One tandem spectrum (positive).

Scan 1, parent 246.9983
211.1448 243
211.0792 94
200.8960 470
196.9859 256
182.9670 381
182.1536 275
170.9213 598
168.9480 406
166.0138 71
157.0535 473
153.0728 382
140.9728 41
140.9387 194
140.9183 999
Likely inorganic or metal-containing ion. It comes off at 10.5 min.

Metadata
Sample origin: Mus musculus
Mass spectrometer: 6545 Q-TOF LC/MS
Extract: chloroform-methanol-water (1:3:1)
Health: ARDS (acute respiratory distress syndrome)
Material: bronchoalveolar lavage fluid
Treatment: sham
Latitude and longitude as deposited: 40.00 N, 83.02 W
Data set: Untargeted metabolomics of mice BALF (treatment of ARDS with EVs)
Tags: BALF, Mouse, ARDS, Lung inflammation, Extracellular vesicles
MassIVE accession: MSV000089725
